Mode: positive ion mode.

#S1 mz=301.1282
69.0338|19(C4H5O+)  83.0492|5(C5H7O+)  85.0285|3  87.0442|4  90.9767|3  91.8878|2  94.0871|3  97.0647|3  99.0440|3  109.0650|3  111.0440|6(C6H7O2+)  119.0493|100(C8H7O+)  120.0525|10  129.0548|16(C6H9O3+)  147.0654|4(C6H11O4+)  149.1653|3  163.0389|3  165.0760|5(C6H13O5+)  165.0884|3  196.0355|3  217.9621|2  226.8370|2  283.1179|3
Call: [M+H]+ of C14H20O7; best candidate, uncertain: Cc1ccc(C(=O)OCC(O)C(O)C(O)C(O)CO)cc1. Class: Benzene and substituted derivatives. (p = 0.63). Elutes at 163 s.
Candidates for C14H20O7 [M+H]+, with the chance of each: 63% Cc1ccc(C(=O)OCC(O)C(O)C(O)C(O)CO)cc1 | 4% Cc1ccccc1C(=O)OCC(O)C(O)C(O)C(O)CO | 33% something else

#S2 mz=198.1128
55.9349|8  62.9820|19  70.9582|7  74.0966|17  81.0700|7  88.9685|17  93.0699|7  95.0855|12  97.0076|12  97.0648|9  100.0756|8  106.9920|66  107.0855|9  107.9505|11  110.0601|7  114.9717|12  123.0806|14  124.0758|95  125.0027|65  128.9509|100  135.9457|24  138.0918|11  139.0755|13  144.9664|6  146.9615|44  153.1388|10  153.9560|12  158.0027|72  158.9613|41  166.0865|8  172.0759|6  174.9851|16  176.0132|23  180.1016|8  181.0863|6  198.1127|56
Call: Likely formula C10H15NO3 ([M+H]+, ion C10H16NO3+). Much of the strong signal is not assigned to this ion. Elutes at 172 s.

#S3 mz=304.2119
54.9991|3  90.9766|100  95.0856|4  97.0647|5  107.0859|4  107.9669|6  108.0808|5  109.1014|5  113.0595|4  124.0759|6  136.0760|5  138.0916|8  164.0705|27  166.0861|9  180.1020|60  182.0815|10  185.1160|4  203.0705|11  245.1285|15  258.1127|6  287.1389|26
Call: Ion formula probably C15H30NO5+. This ion alone may not settle the call. Much of the strong signal is not assigned to this ion. Elutes at 187 s.

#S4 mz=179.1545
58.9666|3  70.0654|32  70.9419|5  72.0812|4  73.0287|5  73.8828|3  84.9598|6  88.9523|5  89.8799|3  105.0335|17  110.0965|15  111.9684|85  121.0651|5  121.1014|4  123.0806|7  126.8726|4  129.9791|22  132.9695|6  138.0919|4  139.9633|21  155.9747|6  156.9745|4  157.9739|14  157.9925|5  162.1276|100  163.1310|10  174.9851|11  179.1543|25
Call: The ion is C11H19N2+. Much of the strong signal is not assigned to this ion. Elutes at 134 s.

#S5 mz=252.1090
72.0810|2  73.0286|1  74.0967|2  81.0336|2  84.0808|1  86.0965|2  87.0440|2  90.9766|2  99.0440|2  107.0489|1  117.0547|7(C5H9O3+)  119.0491|2  121.0284|5(C7H5O2+)  121.0651|1  123.0442|1  132.0479|2  136.0620|100(C5H6N5+)  136.0759|20(C8H10NO+)  137.0460|16(C5H5N4O+)  137.0599|2  137.0654|7  138.0554|1  139.0586|3  163.0389|2  165.0545|2  195.1131|3  252.1089|6(C10H14N5O3+ (precursor))
Call: Tentatively Deoxyadenosine, Nc1ncnc2c1ncn2C1CC(O)C(CO)O1 or a related isomer (C10H13N5O3, [M+H]+). (p = 0.66). Elutes at 23 s.
Candidates for C10H13N5O3 [M+H]+, with the chance of each: 37% Deoxyadenosine, Nc1ncnc2c1ncn2C1CC(O)C(CO)O1 | 63% something else

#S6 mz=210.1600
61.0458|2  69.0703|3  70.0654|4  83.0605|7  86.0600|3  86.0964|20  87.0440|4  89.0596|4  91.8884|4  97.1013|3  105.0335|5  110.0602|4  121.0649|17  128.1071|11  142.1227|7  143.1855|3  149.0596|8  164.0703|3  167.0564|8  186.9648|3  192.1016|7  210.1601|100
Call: Tentative formulas, best first: C11H20N3O+ (score 0.31, explains 59%). By mass alone: 142.1227 C8H16NO+, 128.1071 C7H14NO+, 121.0649 C8H9O+, 110.0602 C6H8NO+, 97.1013 C7H13+, 86.0964 C5H12N+, 86.0600 C4H8NO+, 83.0605 C4H7N2+, 70.0654 C4H8N+, 69.0703 C5H9+. Possible markers: 86.0964 (leucine or isoleucine immonium), 70.0654 (proline immonium). Elutes at 30 s.

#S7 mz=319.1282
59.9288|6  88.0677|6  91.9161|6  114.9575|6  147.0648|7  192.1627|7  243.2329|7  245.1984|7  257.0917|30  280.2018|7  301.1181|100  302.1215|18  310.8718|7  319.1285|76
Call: Tentative formulas, best first: C16H19N2O5+ (score 0.86, explains 40%). Top candidate: [M+H]+ of C16H18N2O5. Assuming C16H19N2O5+: fragments: 301.1181 C16H17N2O4+, 257.0917 C14H13N2O3+, 147.0648 C6H11O4+. Neutral losses: H2O to 301.1181. Elutes at 39 s.

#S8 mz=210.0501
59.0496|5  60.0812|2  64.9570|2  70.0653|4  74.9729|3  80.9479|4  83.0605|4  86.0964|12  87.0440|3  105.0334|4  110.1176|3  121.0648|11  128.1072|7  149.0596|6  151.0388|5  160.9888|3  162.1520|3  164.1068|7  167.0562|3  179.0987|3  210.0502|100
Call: By mass alone: 87.0440 C4H7O2+, 83.0605 C4H7N2+, 59.0496 C3H7O+. Elutes at 31 s.

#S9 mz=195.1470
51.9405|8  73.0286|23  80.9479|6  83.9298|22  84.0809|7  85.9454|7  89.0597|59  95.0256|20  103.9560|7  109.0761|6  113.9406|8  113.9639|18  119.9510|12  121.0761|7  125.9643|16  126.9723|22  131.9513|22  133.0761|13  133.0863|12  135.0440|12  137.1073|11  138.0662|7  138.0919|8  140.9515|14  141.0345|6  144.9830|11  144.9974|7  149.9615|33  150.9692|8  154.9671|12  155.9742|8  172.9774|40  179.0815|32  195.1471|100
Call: Ion formula probably C9H20N2NaO+. This ion alone may not settle the call. Much of the strong signal is not assigned to this ion. Elutes at 29 s.

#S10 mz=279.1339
57.0705|4  63.0220|4  70.0655|12(C4H8N+)  72.0811|9(C4H10N+)  80.9480|13  82.9450|6  116.0708|39(C5H10NO2+)  119.0494|6(C8H7O+)  130.0500|5(C5H8NO3+)  136.0759|100(C8H10NO+)  136.1019|4  137.0797|6  149.0237|12(C8H5O3+)  201.1187|5  213.1800|4  216.9500|5  219.8965|5  244.2955|4  247.0199|5  256.1286|4  279.1348|6(C14H19N2O4+ (precursor))
Call: Likely tyrosyl-proline, NC(Cc1ccc(O)cc1)C(=O)N1CCCC1C(=O)O or a close isomer (C14H18N2O4, [M+H]+). (p = 0.75). Elutes at 40 s.
Candidates for C14H18N2O4 [M+H]+, with the chance of each: 75% tyrosyl-proline, NC(Cc1ccc(O)cc1)C(=O)N1CCCC1C(=O)O | 25% something else

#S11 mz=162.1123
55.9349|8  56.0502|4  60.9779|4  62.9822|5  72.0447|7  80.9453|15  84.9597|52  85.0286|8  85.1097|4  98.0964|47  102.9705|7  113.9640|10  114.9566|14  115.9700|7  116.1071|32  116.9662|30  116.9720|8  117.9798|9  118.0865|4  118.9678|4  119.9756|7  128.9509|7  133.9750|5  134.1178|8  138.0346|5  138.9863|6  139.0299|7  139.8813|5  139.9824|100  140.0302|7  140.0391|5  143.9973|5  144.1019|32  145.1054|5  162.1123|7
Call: Ion formula probably C7H16NO3+. Much of the strong signal is not assigned to this ion. Elutes at 27 s.

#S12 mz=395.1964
51.0549|5  70.0656|6(C4H8N+)  153.9514|7  156.8702|6  181.0244|26(C7H5N2O4+)  230.0614|7  271.1200|100(C16H17NO3+•)  272.1272|34  273.9015|8  326.9613|7  327.8289|6  371.1765|7  395.1978|24(C23H27N2O4+ (precursor))
Call: Ion formula probably C23H27N2O4+. (p = 0.75). Elutes at 175 s.

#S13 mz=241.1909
57.0825|6  70.0653|6(C4H8N+)  86.0965|29(C5H12N+)  91.8876|7  93.0695|7(C7H9+)  95.0857|8(C7H11+)  100.1119|15(C6H14N+)  106.9503|8  109.0771|6  126.1279|36(C8H16N+)  137.0961|7(C9H13O+)  142.1228|35(C8H16NO+)  145.1134|7  156.1542|7  159.9690|10  164.1066|8(C10H14NO+)  168.1384|22(C10H18NO+)  185.1650|14(C10H21N2O+)  192.1019|16  199.1809|22(C11H23N2O+)  206.1174|6  210.1130|11  241.1907|100(C13H25N2O2+ (precursor))
Call: Likely formula C13H24N2O2 ([M+H]+, ion C13H25N2O2+). (p = 0.80). Elutes at 168 s.

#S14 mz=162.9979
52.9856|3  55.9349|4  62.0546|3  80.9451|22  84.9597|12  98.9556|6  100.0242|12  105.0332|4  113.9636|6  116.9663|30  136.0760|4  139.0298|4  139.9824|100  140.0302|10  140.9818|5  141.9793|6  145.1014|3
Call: Likely inorganic or metal-containing ion. (p = 0.80). Elutes at 151 s.

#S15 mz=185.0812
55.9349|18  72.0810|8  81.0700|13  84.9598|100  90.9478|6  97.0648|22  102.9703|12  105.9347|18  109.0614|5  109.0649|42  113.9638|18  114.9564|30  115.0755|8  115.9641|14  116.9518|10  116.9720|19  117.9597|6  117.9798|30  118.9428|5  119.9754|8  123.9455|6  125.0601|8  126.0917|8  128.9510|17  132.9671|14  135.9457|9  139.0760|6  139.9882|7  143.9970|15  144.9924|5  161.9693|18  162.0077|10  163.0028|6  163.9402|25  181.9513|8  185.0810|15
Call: The ion is C9H13O4+. A better scan would help confirm this. Much of the strong signal is not assigned to this ion. Elutes at 136 s.

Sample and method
Source: Homo sapiens
MS platform: Q Exactive
Sample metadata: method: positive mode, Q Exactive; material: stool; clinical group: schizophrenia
Title: Schizophrenia and aging study
